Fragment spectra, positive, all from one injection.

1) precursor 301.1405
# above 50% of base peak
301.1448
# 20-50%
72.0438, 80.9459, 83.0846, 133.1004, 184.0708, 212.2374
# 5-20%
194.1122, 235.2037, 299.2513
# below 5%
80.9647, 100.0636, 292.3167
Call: Unknown. Observed at 21.3 min.

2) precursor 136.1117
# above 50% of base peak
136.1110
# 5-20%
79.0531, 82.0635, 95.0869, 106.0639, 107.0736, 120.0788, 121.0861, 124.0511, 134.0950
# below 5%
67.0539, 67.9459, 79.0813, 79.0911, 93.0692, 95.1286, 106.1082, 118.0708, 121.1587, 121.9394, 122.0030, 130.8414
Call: Best ion formula, uncertain: C9H14N+. Observed at 21.5 min.

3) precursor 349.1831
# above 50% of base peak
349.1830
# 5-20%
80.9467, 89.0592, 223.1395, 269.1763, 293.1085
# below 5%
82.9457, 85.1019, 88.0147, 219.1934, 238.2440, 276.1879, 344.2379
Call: No annotation. Observed at 21.6 min.

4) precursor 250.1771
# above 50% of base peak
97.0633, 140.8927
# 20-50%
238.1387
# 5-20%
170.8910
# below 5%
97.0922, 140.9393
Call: Ion formula C13H25NNaO2+; adduct and structure open. Another ion of the same compound would help confirm this. Some main peaks are unassigned, so the spectrum may be mixed. Observed at 21.6 min.

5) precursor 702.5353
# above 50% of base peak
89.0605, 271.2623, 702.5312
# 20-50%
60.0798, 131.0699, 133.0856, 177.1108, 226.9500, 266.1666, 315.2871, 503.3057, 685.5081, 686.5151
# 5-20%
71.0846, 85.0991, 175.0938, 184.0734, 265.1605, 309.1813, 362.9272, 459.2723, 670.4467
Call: Best ion formula, uncertain: C35H76NO12+. Class: Organooxygen compounds. Observed at 21.4 min.
Peaks: m/z 71.0846 C5H11+; m/z 89.0605 C4H9O2+; m/z 131.0699 C6H11O3+; m/z 133.0856 C6H13O3+; m/z 184.0734 C9H12O4+•; m/z 266.1666 C19H22O+•; m/z 271.2623 C17H35O2+; m/z 315.2871 C19H39O3+; m/z 503.3057 C22H47O12+; m/z 685.5081 C35H73O12+ (loss of NH3); m/z 702.5312 C35H76NO12+ precursor

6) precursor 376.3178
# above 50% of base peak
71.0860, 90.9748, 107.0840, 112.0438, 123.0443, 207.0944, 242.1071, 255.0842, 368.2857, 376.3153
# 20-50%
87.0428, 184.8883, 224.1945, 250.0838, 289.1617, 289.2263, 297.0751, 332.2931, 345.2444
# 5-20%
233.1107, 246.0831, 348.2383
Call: Not annotated. Observed at 21.4 min.

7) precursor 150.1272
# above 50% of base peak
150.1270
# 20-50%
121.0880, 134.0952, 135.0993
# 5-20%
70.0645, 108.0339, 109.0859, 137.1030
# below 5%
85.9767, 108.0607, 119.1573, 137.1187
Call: Ion formula C10H16N+; adduct and structure open. Observed at 21.6 min.

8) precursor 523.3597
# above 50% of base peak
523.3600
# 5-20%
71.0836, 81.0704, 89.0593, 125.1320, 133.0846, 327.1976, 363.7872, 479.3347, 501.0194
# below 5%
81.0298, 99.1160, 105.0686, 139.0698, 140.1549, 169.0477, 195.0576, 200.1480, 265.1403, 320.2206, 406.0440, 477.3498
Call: Best ion formula, uncertain: C30H51O7+. A better scan would help confirm this. Observed at 21.5 min.

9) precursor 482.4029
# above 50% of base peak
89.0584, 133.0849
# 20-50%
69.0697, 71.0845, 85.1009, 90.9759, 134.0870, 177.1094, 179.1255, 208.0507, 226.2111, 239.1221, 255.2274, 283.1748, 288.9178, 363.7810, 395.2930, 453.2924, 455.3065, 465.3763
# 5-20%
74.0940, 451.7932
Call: Best ion formula, uncertain: C25H56NO7+. This spectrum alone may not be enough to confirm it. Some main peaks are unassigned, so the spectrum may be mixed. Observed at 21.3 min.

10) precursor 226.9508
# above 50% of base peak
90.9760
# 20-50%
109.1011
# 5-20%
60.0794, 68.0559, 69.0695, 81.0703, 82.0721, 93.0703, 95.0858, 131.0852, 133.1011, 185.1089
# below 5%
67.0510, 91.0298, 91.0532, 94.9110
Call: Unassigned. Observed at 21.6 min.

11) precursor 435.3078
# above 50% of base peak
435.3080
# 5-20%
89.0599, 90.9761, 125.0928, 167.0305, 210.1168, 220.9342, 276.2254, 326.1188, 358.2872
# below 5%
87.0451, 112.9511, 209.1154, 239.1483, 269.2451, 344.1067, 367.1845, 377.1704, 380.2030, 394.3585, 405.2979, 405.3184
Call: Mass differences fit CH2O to 405.2979. Observed at 21.4 min.

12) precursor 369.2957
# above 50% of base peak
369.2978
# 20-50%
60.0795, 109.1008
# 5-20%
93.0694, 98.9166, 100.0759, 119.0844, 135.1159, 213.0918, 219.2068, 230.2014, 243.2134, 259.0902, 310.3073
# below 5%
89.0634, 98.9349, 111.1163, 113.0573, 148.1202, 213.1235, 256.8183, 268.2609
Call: Unknown. Observed at 21.5 min.

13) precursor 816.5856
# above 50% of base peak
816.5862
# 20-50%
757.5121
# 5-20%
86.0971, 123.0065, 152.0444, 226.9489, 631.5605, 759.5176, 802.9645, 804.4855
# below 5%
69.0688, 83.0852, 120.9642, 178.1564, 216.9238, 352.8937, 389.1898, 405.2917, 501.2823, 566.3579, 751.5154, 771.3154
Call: Probably PC O-38:5, C46H84NO7P, as [M+Na]+. A better scan would help confirm this. Observed at 21.4 min.
Peaks: m/z 83.0852 C6H11+; m/z 86.0971 C5H12N+; m/z 178.1564 C10H21NNa+; m/z 757.5121 C43H75NaO7P+ (loss of C3H9N); m/z 759.5176 C42H75NNaO7P+•; m/z 816.5862 C46H84NNaO7P+ precursor

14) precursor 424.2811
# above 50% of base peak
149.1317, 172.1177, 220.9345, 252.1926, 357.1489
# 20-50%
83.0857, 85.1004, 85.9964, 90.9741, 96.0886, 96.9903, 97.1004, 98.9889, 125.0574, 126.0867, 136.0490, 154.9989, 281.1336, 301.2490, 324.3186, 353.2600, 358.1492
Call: Unknown. Observed at 21.6 min.

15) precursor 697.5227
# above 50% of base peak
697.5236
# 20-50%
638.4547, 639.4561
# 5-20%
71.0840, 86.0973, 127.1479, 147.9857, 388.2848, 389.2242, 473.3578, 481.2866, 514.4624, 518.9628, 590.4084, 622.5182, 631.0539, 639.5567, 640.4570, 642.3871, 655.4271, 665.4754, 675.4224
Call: No confident match or formula. Observed at 21.3 min.

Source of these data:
Organism: Homo sapiens
Acquired on: 6540 Q-TOF LC/MS
Preparation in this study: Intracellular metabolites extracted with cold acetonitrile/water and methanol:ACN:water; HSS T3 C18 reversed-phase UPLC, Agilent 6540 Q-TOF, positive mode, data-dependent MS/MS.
Run details: time: 16 h; treatment: IL-12/IL-18 plus anti-CD3/CD28; material: MAIT cells (CD161+ TCR Va7.2+), intracellular extract
Data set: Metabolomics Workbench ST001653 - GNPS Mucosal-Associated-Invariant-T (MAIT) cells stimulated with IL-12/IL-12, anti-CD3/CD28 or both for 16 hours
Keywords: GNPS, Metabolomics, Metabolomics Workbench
